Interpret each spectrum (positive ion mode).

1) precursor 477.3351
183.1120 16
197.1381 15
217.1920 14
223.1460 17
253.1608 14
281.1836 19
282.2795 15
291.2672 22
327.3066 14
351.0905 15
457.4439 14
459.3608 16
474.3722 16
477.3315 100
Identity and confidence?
Best ion formula, uncertain: C30H46NaO3+. Another ion of the same compound would help confirm this. Some main peaks are unassigned, so the spectrum may be mixed. Retention 7.6 min.

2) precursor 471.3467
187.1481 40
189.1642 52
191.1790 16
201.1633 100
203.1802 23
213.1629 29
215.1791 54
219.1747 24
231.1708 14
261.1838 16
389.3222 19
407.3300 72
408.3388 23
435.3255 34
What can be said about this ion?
Likely formula C30H46O4 ([M+H]+, ion C30H47O4+). Retention 7.7 min.
Peaks:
- 187.1481 C14H19+
- 189.1642 C14H21+
- 191.1790 C14H23+
- 201.1633 C15H21+
- 203.1802 C15H23+
- 213.1629 C16H21+
- 215.1791 C16H23+
- 219.1747 C15H23O+
- 261.1838 C17H25O2+
- 407.3300 C29H43O+
- 408.3388 C29H44O+•
- 435.3255 C30H43O2+

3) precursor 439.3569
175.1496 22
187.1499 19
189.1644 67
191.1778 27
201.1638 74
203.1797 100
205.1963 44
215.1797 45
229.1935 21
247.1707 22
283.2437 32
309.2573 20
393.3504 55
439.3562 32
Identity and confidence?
Composition C30H47O2+; not identified further. A better scan would help confirm this. Retention 7.7 min.
Peaks:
- 189.1644 C14H21+
- 201.1638 C15H21+
- 203.1797 C15H23+
- 215.1797 C16H23+
- 309.2573 C23H33+
- 393.3504 C29H45+
- 439.3562 precursor

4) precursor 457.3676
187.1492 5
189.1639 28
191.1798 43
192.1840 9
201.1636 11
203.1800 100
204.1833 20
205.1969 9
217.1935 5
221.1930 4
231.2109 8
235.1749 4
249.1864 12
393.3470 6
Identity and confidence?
[M+H]+ of C30H48O3; a weak lead is Oleanolic acid, CC1(C)CCC2(C(=O)O)CCC3(C)C(=CCC4C5(C)CCC(O)C(C)(C)C5CCC43C)C2C1 or something close to it. Likely class: Prenol lipids. Retention 7.7 min.
Ranked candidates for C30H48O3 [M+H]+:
- 0.23 Oleanolic acid, CC1(C)CCC2(C(=O)O)CCC3(C)C(=CCC4C5(C)CCC(O)C(C)(C)C5CCC43C)C2C1
- 0.16 Katonic acid, CC1(C(=O)O)CCC2(C)CCC3(C)C(=CCC4C5(C)CCC(O)C(C)(C)C5CCC43C)C2C1
- 0.08 Ursolic acid, CC1CCC2(C(=O)O)CCC3(C)C(=CCC4C5(C)CCC(O)C(C)(C)C5CCC43C)C2C1C
- 0.08 Oleanolic Acid (Caryophyllin), CC1(C)CC(C(=O)O)C2CCC3(C)C(=CCC4C5(C)CCC(O)C(C)(C)C5CCC43C)C2C1
- 0.07 28-oxoallobetulin, CC1(C)CCC23CCC4(C)C(CCC5C6(C)CCC(O)C(C)(C)C6CCC54C)C2C1OC3=O
- 0.38 something else
Peaks:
- 189.1639 C14H21+
- 191.1798 C14H23+
- 201.1636 C15H21+
- 203.1800 C15H23+
- 231.2109 C17H27+

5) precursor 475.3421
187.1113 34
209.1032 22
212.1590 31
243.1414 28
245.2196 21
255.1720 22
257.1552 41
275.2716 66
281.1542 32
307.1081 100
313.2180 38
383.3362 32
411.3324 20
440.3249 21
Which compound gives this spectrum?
Best ion formula, uncertain: C29H47O5+. A better scan would help confirm this. Some main peaks are unassigned, so the spectrum may be mixed. Retention 7.8 min.

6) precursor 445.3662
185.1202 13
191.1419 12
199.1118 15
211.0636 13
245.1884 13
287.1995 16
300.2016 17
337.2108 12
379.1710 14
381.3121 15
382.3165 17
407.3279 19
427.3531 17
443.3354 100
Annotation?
Best ion formula, uncertain: C29H49O3+. A better scan would help confirm this. Some main peaks are unassigned, so the spectrum may be mixed. Retention 7.8 min.

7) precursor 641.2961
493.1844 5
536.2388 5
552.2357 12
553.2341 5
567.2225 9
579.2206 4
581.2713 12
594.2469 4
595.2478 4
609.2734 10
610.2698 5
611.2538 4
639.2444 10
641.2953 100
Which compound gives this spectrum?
Best ion formula, uncertain: C36H41N4O7+. Retention 7.8 min.

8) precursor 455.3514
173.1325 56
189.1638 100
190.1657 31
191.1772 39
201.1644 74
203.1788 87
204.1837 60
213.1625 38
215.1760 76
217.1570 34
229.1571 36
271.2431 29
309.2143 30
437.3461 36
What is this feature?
Composition C30H47O3+; not identified further. Some main peaks are unassigned, so the spectrum may be mixed. Retention 7.8 min.

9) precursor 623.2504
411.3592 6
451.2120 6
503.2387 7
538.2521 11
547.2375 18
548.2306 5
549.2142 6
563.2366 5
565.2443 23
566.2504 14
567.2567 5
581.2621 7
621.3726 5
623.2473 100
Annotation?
Best ion formula, uncertain: C35H35N4O7+. A better scan would help confirm this. Retention 8.0 min.

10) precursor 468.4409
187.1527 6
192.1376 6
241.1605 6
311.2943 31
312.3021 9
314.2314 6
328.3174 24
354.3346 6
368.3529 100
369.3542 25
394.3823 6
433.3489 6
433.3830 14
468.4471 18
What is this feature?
Composition C29H58NO3+; not identified further. A better scan would help confirm this. Retention 8.1 min.
Peaks:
- 192.1376 C12H18NO+
- 311.2943 C20H39O2+
- 354.3346 C22H44NO2+
- 368.3529 C23H46NO2+

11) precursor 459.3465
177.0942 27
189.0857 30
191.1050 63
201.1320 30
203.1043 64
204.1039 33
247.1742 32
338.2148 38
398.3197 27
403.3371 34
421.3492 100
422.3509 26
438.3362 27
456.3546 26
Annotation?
Best ion formula, uncertain: C29H47O4+. Retention 8.1 min.

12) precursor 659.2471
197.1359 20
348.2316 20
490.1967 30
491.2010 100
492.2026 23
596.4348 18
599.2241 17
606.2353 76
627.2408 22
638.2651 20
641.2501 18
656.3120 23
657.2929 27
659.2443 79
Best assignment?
Best ion formula, uncertain: C35H40NaO11+. A better scan would help confirm this. Retention 8.1 min.

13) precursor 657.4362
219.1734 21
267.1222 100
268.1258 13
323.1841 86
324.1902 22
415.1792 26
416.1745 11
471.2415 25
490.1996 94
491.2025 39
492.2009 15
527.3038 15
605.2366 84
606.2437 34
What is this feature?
[M+H]+ of C39H60O8; best candidate, uncertain: CC(C)(C)c1cc(CCC(=O)OCC(CO)(CO)COC(=O)CCc2cc(C(C)(C)C)c(O)c(C(C)(C)C)c2)cc(C(C)(C)C)c1O. Retention 8.2 min.

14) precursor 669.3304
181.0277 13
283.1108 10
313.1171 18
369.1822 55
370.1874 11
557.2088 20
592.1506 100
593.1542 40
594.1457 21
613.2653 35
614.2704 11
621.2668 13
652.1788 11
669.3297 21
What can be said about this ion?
Best ion formula, uncertain: C34H55O9P2+. Another ion of the same compound would help confirm this. Some main peaks are unassigned, so the spectrum may be mixed. Retention 8.3 min.

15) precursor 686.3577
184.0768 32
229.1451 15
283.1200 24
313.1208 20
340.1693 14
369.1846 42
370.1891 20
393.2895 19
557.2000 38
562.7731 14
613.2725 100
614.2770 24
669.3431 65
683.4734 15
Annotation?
Best ion formula, uncertain: C34H58NO9P2+. A better scan would help confirm this. Retention 8.3 min.

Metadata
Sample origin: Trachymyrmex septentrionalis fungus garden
MS platform: maXis
Extract: dichloromethane/methanol
Method: C18 reversed phase, ESI, maXis Q-TOF
Material: fungus garden
Title: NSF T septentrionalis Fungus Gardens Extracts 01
